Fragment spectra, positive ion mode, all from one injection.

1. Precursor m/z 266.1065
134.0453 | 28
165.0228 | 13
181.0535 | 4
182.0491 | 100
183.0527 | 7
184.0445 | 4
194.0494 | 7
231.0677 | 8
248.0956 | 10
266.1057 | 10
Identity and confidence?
Likely CSc1nc(NCC=C(C)CO)c2[nH]cnc2n1 (C11H15N5OS, [M+H]+). Likely class: Imidazopyrimidines. Eluted at 195 s.
Peak assignments: 134.0453 C5H4N5+; 165.0228 C6H5N4S+; 182.0491 C6H8N5S+ (loss of C5H8O); 231.0677 C11H11N4S+ (loss of H2O + NH3); 248.0956 C11H14N5S+ (loss of H2O); 266.1057 precursor
Structure candidates for C11H15N5OS [M+H]+, most likely first: 72% CSc1nc(NCC=C(C)CO)c2[nH]cnc2n1; 28% something else

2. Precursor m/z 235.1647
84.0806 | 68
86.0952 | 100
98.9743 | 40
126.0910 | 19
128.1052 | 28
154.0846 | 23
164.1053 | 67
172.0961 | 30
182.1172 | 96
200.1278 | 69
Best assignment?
Ion formula probably C10H23N2O4+. Eluted at 15 s.
Peak assignments: 84.0806 C5H10N+; 86.0952 C5H12N+; 126.0910 C7H12NO+; 154.0846 C8H12NO2+ (loss of C2H11NO2); 164.1053 C10H14NO+ (loss of H9NO3); 172.0961 C8H14NO3+ (loss of C2H9NO); 182.1172 C10H16NO2+ (loss of 2 H2O + NH3); 200.1278 C10H18NO3+ (loss of H2O + NH3)
Structure candidates for C10H22N2O4 [M+H]+, most likely first: 23% 1-(5-aminopentylamino)-3,4,5-trihydroxypentan-2-one, NCCCCCNCC(=O)C(O)C(O)CO; 77% something else

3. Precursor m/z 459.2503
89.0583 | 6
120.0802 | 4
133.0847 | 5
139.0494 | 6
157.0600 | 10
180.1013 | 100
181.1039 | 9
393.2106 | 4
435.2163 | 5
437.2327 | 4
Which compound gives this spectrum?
Low-mass fragments fit 157.0600 C6H9N2O3+, 139.0494 C6H7N2O2+. No formula scored well. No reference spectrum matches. Eluted at 225 s.

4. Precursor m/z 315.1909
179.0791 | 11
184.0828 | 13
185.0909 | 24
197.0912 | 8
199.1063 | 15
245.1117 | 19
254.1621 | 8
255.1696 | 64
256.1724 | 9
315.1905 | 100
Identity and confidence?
Mass differences fit C2H4O2 to 255.1696. Formula candidates: C15H27N2O5+, score 0.24. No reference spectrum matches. Eluted at 25 s.

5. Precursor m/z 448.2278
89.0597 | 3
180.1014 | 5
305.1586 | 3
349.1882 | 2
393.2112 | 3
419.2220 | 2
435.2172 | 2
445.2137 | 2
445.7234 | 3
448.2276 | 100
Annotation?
Low-mass fragments fit 89.0597 C4H9O2+. Commonly read as 89.0597 (polyethylene glycol unit), though other structures fit. No formula scored well. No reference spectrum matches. Eluted at 221 s.

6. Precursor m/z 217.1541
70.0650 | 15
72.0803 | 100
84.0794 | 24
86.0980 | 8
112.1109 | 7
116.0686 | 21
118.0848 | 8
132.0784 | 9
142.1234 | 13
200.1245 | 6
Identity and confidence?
C10H21N2O3+; most likely C10H20N2O3 as [M+H]+. No structure assigned. Likely class: Carboxylic acids and derivatives. This scan alone may not settle the call. Eluted at 25 s.
Peak assignments: 70.0650 C4H8N+; 72.0803 C4H10N+; 84.0794 C5H10N+; 112.1109 C7H14N+; 118.0848 C5H12NO2+ (loss of C5H9NO)

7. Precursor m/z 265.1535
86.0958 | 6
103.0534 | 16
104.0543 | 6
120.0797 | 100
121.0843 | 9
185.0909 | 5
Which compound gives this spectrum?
Likely Phenylalanylvaline, CC(C)C(NC(=O)C(N)Cc1ccccc1)C(=O)O or a close isomer (C14H20N2O3, [M+H]+). Likely class: Carboxylic acids and derivatives. Eluted at 84 s.
Peak assignments: 86.0958 C5H12N+; 103.0534 C8H7+; 120.0797 C8H10N+; 185.0909 C8H13N2O3+ (loss of C6H8)
Structure candidates for C14H20N2O3 [M+H]+, most likely first: 76% Phenylalanylvaline, CC(C)C(NC(=O)C(N)Cc1ccccc1)C(=O)O; 24% something else

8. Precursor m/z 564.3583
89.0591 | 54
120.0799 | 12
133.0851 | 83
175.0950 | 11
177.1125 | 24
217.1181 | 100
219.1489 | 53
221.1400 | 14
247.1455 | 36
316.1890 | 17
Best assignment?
Ion formula probably C24H54NO13+. Likely class: Organooxygen compounds. Eluted at 198 s.
Peak assignments: 89.0591 C4H9O2+; 133.0851 C6H13O3+; 175.0950 C8H15O4+; 221.1400 C13H19NO2+•; 247.1455 C19H19+

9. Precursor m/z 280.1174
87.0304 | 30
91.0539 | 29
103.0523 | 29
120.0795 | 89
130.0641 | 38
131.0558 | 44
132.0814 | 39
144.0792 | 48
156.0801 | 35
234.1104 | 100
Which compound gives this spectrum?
C14H18NO5+; most likely C14H17NO5 as [M+H]+. No structure assigned. Eluted at 30 s.
Peak assignments: 91.0539 C7H7+; 120.0795 C8H10N+; 130.0641 C9H8N+; 144.0792 C10H10N+; 156.0801 C11H10N+; 234.1104 C13H16NO3+ (loss of CH2O2)

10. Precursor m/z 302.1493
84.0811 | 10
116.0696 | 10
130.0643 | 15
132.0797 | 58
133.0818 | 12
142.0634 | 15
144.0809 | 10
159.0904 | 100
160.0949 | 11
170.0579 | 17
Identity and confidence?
Likely trp-pro, NC(Cc1c[nH]c2ccccc12)C(=O)N1CCCC1C(=O)O or a close isomer (C16H19N3O3, [M+H]+). This scan alone may not settle the call. Eluted at 162 s.
Peak assignments: 84.0811 C5H10N+; 116.0696 C5H10NO2+; 130.0643 C9H8N+; 132.0797 C9H10N+; 142.0634 C10H8N+; 144.0809 C10H10N+; 159.0904 C10H11N2+
Structure candidates for C16H19N3O3 [M+H]+, most likely first: 30% trp-pro, NC(Cc1c[nH]c2ccccc12)C(=O)N1CCCC1C(=O)O; 3% NC(Cc1cc2ccccc2[nH]1)C(=O)N1CCCC1C(=O)O; 67% something else

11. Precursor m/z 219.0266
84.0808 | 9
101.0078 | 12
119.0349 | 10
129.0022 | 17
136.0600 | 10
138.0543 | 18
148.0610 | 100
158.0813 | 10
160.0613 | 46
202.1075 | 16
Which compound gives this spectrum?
No formula scored well. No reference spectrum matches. Eluted at 14 s.

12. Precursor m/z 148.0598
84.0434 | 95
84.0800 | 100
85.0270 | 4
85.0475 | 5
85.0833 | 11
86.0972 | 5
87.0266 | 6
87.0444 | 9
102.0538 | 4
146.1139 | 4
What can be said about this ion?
Ion formula C5H10NO4+; adduct and structure open. This scan alone may not settle the call. Eluted at 16 s.

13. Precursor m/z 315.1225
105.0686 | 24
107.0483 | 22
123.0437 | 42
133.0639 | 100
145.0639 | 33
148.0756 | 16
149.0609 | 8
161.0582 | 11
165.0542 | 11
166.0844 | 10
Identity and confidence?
[M+H]+ of C18H18O5; a weak lead is 6-Hydroxyenterolactone, O=C1OCC(Cc2cccc(O)c2)C1Cc1cc(O)ccc1O or something close to it. Likely class: Furanoid lignans. Eluted at 226 s.
Peak assignments: 105.0686 C8H9+; 107.0483 C7H7O+; 123.0437 C7H7O2+; 133.0639 C9H9O+; 145.0639 C10H9O+; 161.0582 C10H9O2+; 165.0542 C9H9O3+
Structure candidates for C18H18O5 [M+H]+, most likely first: 26% 5-Hydroxyenterolactone, O=C1OCC(Cc2cccc(O)c2)C1Cc1cc(O)cc(O)c1; 10% 4'-Hydroxyenterolactone, O=C1OCC(Cc2ccc(O)c(O)c2)C1Cc1cccc(O)c1; 8% 4-Hydroxyenterolactone, O=C1OCC(Cc2cccc(O)c2)C1Cc1ccc(O)c(O)c1; 4% 6'-Hydroxyenterolactone, O=C1OCC(Cc2cc(O)ccc2O)C1Cc1cccc(O)c1; 4% 6-Hydroxyenterolactone, O=C1OCC(Cc2cccc(O)c2)C1Cc1cc(O)ccc1O; 48% something else

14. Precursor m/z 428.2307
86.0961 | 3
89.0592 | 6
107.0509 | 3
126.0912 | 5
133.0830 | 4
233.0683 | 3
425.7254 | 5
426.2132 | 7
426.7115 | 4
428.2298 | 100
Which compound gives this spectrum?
Low-mass fragments fit 126.0912 C7H12NO+, 89.0592 C4H9O2+, 86.0961 C5H12N+. Commonly read as 89.0592 (polyethylene glycol unit), 86.0961 (leucine or isoleucine immonium), though other structures fit. No formula scored well. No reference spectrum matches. Eluted at 223 s.

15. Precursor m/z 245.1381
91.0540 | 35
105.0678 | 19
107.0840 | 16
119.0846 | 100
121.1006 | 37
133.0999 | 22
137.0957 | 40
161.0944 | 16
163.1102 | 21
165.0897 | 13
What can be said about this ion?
Ion formula probably C12H21O5+. Eluted at 176 s.
Peak assignments: 91.0540 C7H7+; 107.0840 C8H11+; 119.0846 C9H11+; 121.1006 C9H13+; 133.0999 C10H13+; 137.0957 C9H13O+; 161.0944 C11H13O+ (loss of CH8O4); 163.1102 C11H15O+ (loss of CH6O4); 165.0897 C10H13O2+ (loss of C2H8O3)

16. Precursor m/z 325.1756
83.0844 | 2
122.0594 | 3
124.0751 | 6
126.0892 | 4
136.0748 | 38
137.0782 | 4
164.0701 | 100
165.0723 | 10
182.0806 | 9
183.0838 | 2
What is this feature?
Ion formula probably C16H25N2O5+. The call may need more than this one scan. Eluted at 187 s.
Peak assignments: 124.0751 C7H10NO+; 136.0748 C8H10NO+; 164.0701 C9H10NO2+; 182.0806 C9H12NO3+

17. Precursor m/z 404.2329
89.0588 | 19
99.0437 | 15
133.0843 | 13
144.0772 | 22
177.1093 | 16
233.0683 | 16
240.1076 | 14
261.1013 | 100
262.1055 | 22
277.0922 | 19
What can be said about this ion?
Low-mass fragments fit 99.0437 C5H7O2+, 89.0588 C4H9O2+. Commonly read as 89.0588 (polyethylene glycol unit), though other structures fit. No formula scored well. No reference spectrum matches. Eluted at 219 s.

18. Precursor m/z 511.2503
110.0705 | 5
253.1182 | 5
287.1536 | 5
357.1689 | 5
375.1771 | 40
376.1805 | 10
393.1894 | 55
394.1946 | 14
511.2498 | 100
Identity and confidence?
Low-mass fragments fit 110.0705 C5H8N3+. Formula candidates: C22H35N6O8+, score 0.11. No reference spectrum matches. Eluted at 150 s.

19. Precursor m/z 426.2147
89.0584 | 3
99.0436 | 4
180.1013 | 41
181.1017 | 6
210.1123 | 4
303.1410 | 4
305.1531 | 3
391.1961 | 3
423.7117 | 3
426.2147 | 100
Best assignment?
Low-mass fragments fit 99.0436 C5H7O2+, 89.0584 C4H9O2+. No formula scored well. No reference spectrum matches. Eluted at 218 s.

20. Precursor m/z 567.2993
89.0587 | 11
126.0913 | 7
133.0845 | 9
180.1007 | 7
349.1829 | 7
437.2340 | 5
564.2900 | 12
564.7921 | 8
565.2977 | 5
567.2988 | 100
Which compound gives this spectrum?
Low-mass fragments fit 126.0913 C7H12NO+, 89.0587 C4H9O2+. Commonly read as 89.0587 (polyethylene glycol unit), though other structures fit. No formula scored well. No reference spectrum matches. Eluted at 225 s.

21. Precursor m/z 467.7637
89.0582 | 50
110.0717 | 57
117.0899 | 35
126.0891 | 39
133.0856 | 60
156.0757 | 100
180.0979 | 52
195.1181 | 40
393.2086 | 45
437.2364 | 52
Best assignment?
Low-mass fragments fit 156.0757 C6H10N3O2+, 133.0856 C6H13O3+. Commonly read as 133.0856 (polyethylene glycol unit), though other structures fit. No formula scored well. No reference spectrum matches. Eluted at 225 s.

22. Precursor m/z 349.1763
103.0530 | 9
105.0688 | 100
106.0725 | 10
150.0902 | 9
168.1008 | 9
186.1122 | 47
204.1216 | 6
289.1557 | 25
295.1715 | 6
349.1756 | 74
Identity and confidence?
Ion formula probably C18H25N2O5+. This scan alone may not settle the call. Eluted at 34 s.
Peak assignments: 103.0530 C8H7+; 105.0688 C8H9+; 150.0902 C9H12NO+; 168.1008 C9H14NO2+; 186.1122 C9H16NO3+; 204.1216 C9H18NO4+; 349.1756 precursor

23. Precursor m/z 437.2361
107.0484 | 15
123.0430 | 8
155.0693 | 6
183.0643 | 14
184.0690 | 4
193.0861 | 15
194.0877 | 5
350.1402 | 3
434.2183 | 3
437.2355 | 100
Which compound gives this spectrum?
Low-mass fragments fit 155.0693 C8H11O3+. No formula scored well. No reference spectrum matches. Eluted at 177 s.

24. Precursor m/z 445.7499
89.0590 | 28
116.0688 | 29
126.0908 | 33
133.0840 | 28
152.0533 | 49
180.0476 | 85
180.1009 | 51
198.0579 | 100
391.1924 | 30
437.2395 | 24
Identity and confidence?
Low-mass fragments fit 126.0908 C7H12NO+, 89.0590 C4H9O2+. Commonly read as 89.0590 (polyethylene glycol unit), though other structures fit. No formula scored well. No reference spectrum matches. Eluted at 222 s.

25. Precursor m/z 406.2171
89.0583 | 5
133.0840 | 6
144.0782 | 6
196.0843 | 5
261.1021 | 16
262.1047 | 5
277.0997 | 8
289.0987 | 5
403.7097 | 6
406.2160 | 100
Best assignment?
No formula scored well. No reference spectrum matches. Eluted at 220 s.

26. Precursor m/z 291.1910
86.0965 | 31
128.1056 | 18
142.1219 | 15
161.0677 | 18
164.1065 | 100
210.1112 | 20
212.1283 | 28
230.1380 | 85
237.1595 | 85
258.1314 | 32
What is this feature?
Low-mass fragments fit 142.1219 C8H16NO+, 86.0965 C5H12N+. Commonly read as 86.0965 (leucine or isoleucine immonium), though other structures fit. Formula candidates: C13H27N2O5+, score 0.29. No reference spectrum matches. Eluted at 24 s.

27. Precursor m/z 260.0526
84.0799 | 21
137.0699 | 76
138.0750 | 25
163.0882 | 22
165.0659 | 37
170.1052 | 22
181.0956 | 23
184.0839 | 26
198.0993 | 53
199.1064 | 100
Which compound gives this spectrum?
No formula scored well. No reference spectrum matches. Eluted at 14 s.

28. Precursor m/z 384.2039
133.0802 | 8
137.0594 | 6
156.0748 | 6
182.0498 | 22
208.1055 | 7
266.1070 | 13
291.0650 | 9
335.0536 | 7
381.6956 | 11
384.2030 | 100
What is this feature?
Ion formula probably C23H27N3NaO+. This scan alone may not settle the call. Eluted at 216 s.

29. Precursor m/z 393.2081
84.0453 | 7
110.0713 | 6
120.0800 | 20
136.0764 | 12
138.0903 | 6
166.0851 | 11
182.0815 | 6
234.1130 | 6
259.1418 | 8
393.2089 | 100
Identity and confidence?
Low-mass fragments fit 120.0800 C8H10N+. Commonly read as 120.0800 (phenylalanine immonium), though other structures fit. No formula scored well. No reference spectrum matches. Eluted at 169 s.

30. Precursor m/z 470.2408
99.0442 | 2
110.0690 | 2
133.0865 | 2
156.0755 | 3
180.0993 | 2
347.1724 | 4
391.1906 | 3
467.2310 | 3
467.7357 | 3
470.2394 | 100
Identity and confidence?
Low-mass fragments fit 156.0755 C6H10N3O2+, 99.0442 C5H7O2+. No formula scored well. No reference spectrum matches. Eluted at 224 s.

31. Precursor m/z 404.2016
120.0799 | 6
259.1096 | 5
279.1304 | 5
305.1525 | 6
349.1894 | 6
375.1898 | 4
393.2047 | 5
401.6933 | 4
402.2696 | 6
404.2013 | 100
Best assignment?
Ion formula probably C20H31NNaO6+. This ion alone may not settle the call. Eluted at 215 s.

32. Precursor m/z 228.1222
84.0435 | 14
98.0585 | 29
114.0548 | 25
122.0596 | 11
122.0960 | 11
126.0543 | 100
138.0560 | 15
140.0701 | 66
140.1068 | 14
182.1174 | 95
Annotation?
Low-mass fragments fit 140.1068 C8H14NO+, 140.0701 C7H10NO2+, 126.0543 C6H8NO2+, 122.0960 C8H12N+, 122.0596 C7H8NO+, 114.0548 C5H8NO2+, 84.0435 C4H6NO+. No formula scored well. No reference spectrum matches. Eluted at 207 s.

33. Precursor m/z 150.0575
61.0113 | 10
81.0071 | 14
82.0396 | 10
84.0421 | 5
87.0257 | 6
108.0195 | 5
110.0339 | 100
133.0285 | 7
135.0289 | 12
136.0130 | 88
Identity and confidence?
Ion formula probably C5H12NO2S+. Some main peaks are unassigned, so the spectrum may be mixed. Eluted at 20 s.

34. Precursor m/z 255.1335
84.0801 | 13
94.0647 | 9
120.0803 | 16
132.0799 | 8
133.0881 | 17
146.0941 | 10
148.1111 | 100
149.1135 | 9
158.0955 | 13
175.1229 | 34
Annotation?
C12H19N2O4+; most likely C12H18N2O4 as [M+H]+. No structure assigned. Eluted at 41 s.
Peak assignments: 84.0801 C5H10N+; 94.0647 C6H8N+; 120.0803 C8H10N+; 132.0799 C9H10N+; 133.0881 C9H11N+•; 148.1111 C10H14N+; 158.0955 C11H12N+ (loss of CH7NO4); 175.1229 C11H15N2+ (loss of CH4O4)
Structure candidates for C12H18N2O4 [M+H]+, most likely first: 30% pyrraline, NC(CCCCn1c(C=O)ccc1CO)C(=O)O; 70% something else

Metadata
Organism or sample type: Homo sapiens
Instrument: maXis
Preparation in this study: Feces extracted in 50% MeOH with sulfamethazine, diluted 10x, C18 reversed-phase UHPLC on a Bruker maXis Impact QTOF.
Run details: method: C18 RP-UHPLC, Bruker maXis Impact; treatment: no buffer; extract: 50% methanol; clinical group: HIV infection with opioid and methamphetamine addiction; material: feces
Data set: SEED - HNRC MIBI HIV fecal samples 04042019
Keywords: CMI, SEED, HIV, fecal, Human
